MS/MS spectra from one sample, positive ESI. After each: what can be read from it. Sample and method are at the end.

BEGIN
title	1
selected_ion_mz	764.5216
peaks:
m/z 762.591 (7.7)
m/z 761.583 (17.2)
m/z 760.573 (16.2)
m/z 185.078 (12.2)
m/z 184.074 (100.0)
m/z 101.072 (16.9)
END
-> Best ion formula, uncertain: C43H75NO8P+. A better scan would help confirm this. Retention 6.3 min.

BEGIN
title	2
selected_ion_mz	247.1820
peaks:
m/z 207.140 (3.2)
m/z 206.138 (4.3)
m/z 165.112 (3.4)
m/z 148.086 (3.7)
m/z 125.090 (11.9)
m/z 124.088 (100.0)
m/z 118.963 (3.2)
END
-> Formula: undetermined. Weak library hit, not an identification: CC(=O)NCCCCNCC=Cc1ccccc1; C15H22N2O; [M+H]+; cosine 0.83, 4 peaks. Retention 6.7 min.

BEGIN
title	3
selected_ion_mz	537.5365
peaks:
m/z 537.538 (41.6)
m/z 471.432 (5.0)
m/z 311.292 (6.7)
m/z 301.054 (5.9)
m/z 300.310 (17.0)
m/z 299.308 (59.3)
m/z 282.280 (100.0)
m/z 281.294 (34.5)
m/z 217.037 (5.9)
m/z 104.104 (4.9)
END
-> [M+H]+ of C34H68N2O2; a weak lead is N-[2-(hexadecanoylamino)ethyl]hexadecanamide, CCCCCCCCCCCCCCCC(=O)NCCNC(=O)CCCCCCCCCCCCCCC or something close to it. Likely class: Fatty Acyls. Retention 6.0 min.
Possible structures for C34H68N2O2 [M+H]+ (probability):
- N-[2-(hexadecanoylamino)ethyl]hexadecanamide, CCCCCCCCCCCCCCCC(=O)NCCNC(=O)CCCCCCCCCCCCCCC, p=0.65
- none of these, p=0.35
Peak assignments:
- 537.538 = precursor
- 311.292 = C20H39O2+
- 299.308 = C18H39N2O+
- 282.280 = C18H36NO+
- 281.294 = C18H37N2+

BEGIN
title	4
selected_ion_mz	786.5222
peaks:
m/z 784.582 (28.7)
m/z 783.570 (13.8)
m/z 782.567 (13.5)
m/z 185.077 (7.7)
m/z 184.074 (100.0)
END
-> Best ion formula, uncertain: C42H77NO10P+. A better scan would help confirm this. Retention 6.3 min.

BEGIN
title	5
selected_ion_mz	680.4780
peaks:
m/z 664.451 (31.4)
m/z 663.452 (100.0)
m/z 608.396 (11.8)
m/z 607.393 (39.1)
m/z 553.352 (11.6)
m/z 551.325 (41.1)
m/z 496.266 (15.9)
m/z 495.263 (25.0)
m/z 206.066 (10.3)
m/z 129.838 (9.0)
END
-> Best ion formula, uncertain: C42H67NO4P+. A better scan would help confirm this. Retention 6.3 min.
Peak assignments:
- 664.451 = C41H63NO4P+ (loss of CH4)
- 663.452 = C42H64O4P+ (loss of NH3)
- 607.393 = C38H56O4P+ (loss of C4H11N)
- 551.325 = C34H48O4P+ (loss of C8H19N)
- 496.266 = C29H39NO4P+ (loss of C13H28)
- 495.263 = C30H40O4P+ (loss of C12H27N)

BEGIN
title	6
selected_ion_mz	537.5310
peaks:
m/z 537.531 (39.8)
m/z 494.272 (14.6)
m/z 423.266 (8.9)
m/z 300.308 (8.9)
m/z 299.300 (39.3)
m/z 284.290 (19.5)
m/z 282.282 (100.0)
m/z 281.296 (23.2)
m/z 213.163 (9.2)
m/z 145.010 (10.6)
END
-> [M+H]+ of C34H68N2O2; a weak lead is N-[2-(hexadecanoylamino)ethyl]hexadecanamide, CCCCCCCCCCCCCCCC(=O)NCCNC(=O)CCCCCCCCCCCCCCC or something close to it. Likely class: Fatty Acyls. A better scan would help confirm this. Retention 6.0 min.
Possible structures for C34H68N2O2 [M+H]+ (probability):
- N-[2-(hexadecanoylamino)ethyl]hexadecanamide, CCCCCCCCCCCCCCCC(=O)NCCNC(=O)CCCCCCCCCCCCCCC, p=0.63
- none of these, p=0.37
Peak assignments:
- 537.531 = precursor
- 282.282 = C18H36NO+
- 281.296 = C18H37N2+
- 213.163 = C16H21+

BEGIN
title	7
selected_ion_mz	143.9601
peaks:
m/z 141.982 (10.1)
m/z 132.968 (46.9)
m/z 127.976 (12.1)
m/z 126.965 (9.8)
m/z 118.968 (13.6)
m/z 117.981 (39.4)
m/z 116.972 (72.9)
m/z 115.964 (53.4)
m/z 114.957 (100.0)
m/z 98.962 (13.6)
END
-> Reads as inorganic or metal-containing ion. Retention 7.5 min.

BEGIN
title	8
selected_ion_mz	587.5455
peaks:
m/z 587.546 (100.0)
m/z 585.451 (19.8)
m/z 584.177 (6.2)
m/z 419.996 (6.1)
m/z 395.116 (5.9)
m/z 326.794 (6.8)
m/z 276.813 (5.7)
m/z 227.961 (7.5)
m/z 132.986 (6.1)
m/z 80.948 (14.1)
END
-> Ion formula C36H72N2NaO2+; adduct and structure open. Another ion of the same compound would help confirm this. Retention 7.4 min.

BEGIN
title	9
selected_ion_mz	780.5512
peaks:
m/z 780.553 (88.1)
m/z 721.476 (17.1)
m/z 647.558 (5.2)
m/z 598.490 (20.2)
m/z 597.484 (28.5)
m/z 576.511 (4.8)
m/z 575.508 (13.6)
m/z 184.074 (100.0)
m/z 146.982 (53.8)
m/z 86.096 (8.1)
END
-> Best ion formula, uncertain: C42H80NNaO8P+. Likely class: Glycerophospholipids. Retention 7.4 min.
Peak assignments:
- 780.553 = precursor
- 721.476 = C39H71NaO8P+ (loss of C3H9N)
- 86.096 = C5H12N+

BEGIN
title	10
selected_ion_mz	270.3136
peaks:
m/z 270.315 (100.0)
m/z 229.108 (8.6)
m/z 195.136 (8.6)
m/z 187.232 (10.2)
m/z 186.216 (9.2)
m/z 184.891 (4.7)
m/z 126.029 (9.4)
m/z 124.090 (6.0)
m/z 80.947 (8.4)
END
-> Ion formula C18H40N+; adduct and structure open. A better scan would help confirm this. Retention 6.6 min.

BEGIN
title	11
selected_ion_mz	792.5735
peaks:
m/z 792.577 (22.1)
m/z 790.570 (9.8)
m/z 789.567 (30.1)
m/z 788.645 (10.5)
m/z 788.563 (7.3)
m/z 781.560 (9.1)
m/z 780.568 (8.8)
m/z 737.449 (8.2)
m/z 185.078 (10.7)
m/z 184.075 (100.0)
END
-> Best ion formula, uncertain: C42H83NO10P+. Likely class: Glycerophospholipids. Retention 6.3 min.

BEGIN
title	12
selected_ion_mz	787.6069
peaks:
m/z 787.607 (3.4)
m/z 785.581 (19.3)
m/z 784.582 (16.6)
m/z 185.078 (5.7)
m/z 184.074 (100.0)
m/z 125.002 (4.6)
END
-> Best ion formula, uncertain: C44H85NO8P+. What was isolated is the M+1 isotope of that ion. Retention 7.4 min.

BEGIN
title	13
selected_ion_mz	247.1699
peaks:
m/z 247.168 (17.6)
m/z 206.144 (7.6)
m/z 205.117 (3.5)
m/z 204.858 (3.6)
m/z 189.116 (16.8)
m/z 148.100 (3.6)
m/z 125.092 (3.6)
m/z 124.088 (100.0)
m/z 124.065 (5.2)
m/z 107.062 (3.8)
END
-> Best ion formula, uncertain: C12H19N6+. Retention 6.6 min.
Peak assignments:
- 247.168 = precursor
- 189.116 = C10H13N4+ (loss of C2H6N2)
- 124.088 = C6H10N3+ (loss of C6H9N3)

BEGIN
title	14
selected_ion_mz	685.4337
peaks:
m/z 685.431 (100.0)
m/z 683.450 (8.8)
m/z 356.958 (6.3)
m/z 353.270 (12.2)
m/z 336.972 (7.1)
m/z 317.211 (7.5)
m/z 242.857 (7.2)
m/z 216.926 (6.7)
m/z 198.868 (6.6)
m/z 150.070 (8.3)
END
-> Reads as siloxane background ion. A better scan would help confirm this. Retention 7.1 min.

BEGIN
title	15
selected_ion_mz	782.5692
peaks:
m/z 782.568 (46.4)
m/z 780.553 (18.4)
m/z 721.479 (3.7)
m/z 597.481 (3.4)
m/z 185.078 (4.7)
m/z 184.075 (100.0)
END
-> Best ion formula, uncertain: C44H81NO8P+. Likely class: Glycerophospholipids. Retention 6.0 min.

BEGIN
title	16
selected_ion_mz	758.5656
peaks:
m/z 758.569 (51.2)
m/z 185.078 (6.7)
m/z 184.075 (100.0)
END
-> C42H81NO8P+; most likely C42H80NO8P as [M+H]+. No structure assigned. A better scan would help confirm this. Retention 6.2 min.

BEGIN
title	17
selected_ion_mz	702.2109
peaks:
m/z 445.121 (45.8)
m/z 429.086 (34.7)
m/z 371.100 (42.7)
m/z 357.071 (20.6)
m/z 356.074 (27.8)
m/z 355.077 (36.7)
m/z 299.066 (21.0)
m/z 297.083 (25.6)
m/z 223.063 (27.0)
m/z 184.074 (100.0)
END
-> Reads as siloxane background ion. A better scan would help confirm this. Retention 6.0 min.

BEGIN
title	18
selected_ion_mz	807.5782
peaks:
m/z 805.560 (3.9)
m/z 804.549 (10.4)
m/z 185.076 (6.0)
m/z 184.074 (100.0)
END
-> Best ion formula, uncertain: C46H81NO8P+. What was isolated is the M+1 isotope of that ion. Retention 6.2 min.

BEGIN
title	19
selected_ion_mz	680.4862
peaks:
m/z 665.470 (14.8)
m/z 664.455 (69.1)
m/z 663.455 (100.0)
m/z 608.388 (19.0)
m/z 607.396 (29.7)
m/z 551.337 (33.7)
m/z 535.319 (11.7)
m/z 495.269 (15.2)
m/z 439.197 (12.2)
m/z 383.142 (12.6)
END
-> Best ion formula, uncertain: C42H67NO4P+. A better scan would help confirm this. Retention 6.3 min.
Peak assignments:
- 664.455 = C41H63NO4P+ (loss of CH4)
- 663.455 = C42H64O4P+ (loss of NH3)
- 608.388 = C37H55NO4P+ (loss of C5H12)
- 607.396 = C38H56O4P+ (loss of C4H11N)
- 495.269 = C30H40O4P+ (loss of C12H27N)
- 383.142 = C22H24O4P+

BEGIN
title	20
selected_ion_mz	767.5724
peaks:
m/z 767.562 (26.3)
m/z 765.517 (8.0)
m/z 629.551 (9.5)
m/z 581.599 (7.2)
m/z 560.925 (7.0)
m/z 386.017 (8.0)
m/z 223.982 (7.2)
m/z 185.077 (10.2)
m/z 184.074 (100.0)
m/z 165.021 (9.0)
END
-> Tentatively the lipid SM 38:5;O3 (C43H79N2O7P, [M+H]+). Retention 6.6 min.

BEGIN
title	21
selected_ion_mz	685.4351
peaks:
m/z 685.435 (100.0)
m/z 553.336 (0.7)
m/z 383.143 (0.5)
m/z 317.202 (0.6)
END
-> Likely Tris(2,4-di-tert-butylphenyl)phosphate, CC(C)(C)c1ccc(OP(=O)(Oc2ccc(C(C)(C)C)cc2C(C)(C)C)Oc2ccc(C(C)(C)C)cc2C(C)(C)C)c(C(C)(C)C)c1 (C42H63O4P, [M+Na]+). Another ion of the same compound would help confirm this. Retention 6.2 min.
Peak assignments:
- 685.435 = precursor
- 553.336 = C32H51NaO4P+ (loss of C10H12)

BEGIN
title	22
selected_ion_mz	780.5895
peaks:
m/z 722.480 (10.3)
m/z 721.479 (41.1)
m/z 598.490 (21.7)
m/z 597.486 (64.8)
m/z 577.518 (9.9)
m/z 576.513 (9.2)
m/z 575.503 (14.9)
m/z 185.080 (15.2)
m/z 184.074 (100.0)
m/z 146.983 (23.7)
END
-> Best ion formula, uncertain: C45H83NO7P+. Retention 7.0 min.
Peak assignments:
- 575.503 = C37H67O4+
- 146.983 = C4H4O4P+

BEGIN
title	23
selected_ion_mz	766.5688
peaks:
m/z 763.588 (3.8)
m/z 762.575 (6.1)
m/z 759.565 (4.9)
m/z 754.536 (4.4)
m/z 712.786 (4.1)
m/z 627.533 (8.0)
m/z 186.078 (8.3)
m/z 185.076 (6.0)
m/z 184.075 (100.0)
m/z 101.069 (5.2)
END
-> Best ion formula, uncertain: C44H81NO7P+. Likely class: Glycerophospholipids. Retention 6.1 min.

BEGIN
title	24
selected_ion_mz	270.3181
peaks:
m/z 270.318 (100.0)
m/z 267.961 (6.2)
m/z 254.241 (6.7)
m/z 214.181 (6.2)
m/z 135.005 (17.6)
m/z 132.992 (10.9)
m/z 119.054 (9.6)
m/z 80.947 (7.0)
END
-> Ion formula C18H40N+; adduct and structure open. A better scan would help confirm this. Retention 7.2 min.

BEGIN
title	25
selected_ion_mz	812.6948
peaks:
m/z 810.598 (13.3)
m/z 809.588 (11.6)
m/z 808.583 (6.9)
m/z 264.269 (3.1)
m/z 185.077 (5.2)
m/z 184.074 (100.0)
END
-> Formula: undetermined. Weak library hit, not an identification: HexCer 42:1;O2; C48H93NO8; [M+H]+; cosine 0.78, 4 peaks. Retention 6.4 min.

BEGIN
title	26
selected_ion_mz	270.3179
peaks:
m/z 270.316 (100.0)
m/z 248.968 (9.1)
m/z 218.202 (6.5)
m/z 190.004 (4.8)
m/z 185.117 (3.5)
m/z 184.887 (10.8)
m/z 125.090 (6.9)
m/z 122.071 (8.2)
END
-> Best ion formula, uncertain: C18H40N+. A better scan would help confirm this. Retention 6.4 min.

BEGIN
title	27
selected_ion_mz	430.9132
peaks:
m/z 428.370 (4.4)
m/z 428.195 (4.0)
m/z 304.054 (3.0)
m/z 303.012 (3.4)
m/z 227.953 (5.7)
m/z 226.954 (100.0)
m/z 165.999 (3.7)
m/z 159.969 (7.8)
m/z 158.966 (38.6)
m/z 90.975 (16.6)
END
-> Reads as inorganic or metal-containing ion. Retention 7.5 min.

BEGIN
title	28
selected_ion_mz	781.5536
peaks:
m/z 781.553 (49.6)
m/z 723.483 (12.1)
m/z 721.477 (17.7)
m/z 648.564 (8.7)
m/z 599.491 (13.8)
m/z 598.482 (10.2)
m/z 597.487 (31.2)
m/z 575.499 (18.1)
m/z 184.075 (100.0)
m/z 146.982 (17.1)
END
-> Formula: undetermined. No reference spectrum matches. Retention 7.3 min.

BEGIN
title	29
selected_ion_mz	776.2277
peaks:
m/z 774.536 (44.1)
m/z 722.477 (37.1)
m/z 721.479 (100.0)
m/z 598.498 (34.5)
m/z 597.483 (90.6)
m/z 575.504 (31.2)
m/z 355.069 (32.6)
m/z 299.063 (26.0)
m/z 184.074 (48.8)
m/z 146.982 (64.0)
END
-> Reads as siloxane background ion. A better scan would help confirm this. Retention 6.4 min.

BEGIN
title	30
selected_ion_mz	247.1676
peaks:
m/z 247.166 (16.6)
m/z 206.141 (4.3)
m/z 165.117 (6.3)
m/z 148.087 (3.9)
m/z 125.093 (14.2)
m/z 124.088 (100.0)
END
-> Best ion formula, uncertain: C12H19N6+. A better scan would help confirm this. Retention 7.4 min.
Peak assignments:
- 247.166 = precursor
- 206.141 = C10H16N5+ (loss of C2H3N)
- 124.088 = C6H10N3+ (loss of C6H9N3)

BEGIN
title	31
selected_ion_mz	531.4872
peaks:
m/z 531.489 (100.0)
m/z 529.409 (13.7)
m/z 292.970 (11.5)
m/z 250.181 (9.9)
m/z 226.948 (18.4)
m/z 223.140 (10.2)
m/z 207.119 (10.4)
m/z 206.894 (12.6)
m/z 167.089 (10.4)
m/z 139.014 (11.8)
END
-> Ion formula C32H64N2NaO2+; adduct and structure open. Another ion of the same compound would help confirm this. Retention 7.1 min.

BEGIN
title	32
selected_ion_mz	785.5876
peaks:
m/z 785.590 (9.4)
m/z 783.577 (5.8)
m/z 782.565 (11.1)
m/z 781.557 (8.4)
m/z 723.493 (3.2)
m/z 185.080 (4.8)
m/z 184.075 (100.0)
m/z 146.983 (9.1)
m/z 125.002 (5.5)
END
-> Best ion formula, uncertain: C43H82N2O8P+. A better scan would help confirm this. Retention 7.5 min.
Peak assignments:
- 785.590 = precursor
- 146.983 = C4H4O4P+
- 125.002 = C2H6O4P+

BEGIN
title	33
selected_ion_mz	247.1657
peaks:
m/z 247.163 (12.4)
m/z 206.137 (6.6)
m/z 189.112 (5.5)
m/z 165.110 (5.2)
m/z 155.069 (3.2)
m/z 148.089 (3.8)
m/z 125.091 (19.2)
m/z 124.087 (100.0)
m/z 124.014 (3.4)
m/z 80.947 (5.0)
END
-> Best ion formula, uncertain: C12H19N6+. A better scan would help confirm this. Retention 6.6 min.
Peak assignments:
- 189.112 = C10H13N4+ (loss of C2H6N2)
- 124.087 = C6H10N3+ (loss of C6H9N3)

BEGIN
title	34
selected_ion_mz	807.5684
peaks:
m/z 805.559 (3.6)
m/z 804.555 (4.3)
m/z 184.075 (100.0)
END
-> Best ion formula, uncertain: C45H80N2O8P+. A better scan would help confirm this. Retention 6.1 min.

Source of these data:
Organism or sample type: Homo sapiens
Mass spectrometer: maXis
Preparation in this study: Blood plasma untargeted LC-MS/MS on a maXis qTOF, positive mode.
Sample metadata: time: 005 min after dosing; material: blood plasma; clinical group: after antibiotics; treatment: probe drugs (omeprazole, dextromethorphan, caffeine, midazolam); method: LC-MS/MS positive mode maXis
Dataset: INN - Drug Metabolism Blood
Repository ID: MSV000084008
